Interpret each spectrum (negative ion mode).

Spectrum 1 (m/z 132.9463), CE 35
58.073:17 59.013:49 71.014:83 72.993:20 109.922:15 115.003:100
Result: No annotation. The spectrum may be mixed. RT 7.8 min.

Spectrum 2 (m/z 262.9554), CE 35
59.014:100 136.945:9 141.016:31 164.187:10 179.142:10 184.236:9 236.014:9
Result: Likely salt cluster ion: C4H4O6ClF3Na-. A better scan would help confirm this. RT 7.8 min.

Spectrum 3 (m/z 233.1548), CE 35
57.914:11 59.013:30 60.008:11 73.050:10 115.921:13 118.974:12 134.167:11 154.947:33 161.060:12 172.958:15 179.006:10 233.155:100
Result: The ion is C15H21O2-. A better scan would help confirm this. RT 7.8 min.

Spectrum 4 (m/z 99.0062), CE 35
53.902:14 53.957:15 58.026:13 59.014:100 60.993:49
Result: Likely salt cluster ion: C2H4O3Na-. A better scan would help confirm this. RT 7.8 min.

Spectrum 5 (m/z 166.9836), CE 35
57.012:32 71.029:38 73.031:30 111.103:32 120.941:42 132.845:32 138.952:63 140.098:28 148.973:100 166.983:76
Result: Reads as inorganic or metal-containing ion. A better scan would help confirm this. RT 7.8 min.

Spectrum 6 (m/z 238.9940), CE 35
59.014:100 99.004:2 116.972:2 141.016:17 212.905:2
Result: Likely salt cluster ion: C4H9O8PNa-. The spectrum may be mixed. RT 7.8 min.

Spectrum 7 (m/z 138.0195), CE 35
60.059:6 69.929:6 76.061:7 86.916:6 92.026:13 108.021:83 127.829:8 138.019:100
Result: The ion is C6H4NO3-. RT 7.8 min.

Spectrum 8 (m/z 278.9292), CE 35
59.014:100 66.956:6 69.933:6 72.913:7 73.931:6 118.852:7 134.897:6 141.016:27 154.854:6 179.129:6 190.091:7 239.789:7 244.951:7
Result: Likely salt cluster ion: C4H6O8ClNaK-. RT 7.8 min.

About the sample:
Sample origin: Vibrio cholerae
Instrument: Thermo Fusion Orbitrap
This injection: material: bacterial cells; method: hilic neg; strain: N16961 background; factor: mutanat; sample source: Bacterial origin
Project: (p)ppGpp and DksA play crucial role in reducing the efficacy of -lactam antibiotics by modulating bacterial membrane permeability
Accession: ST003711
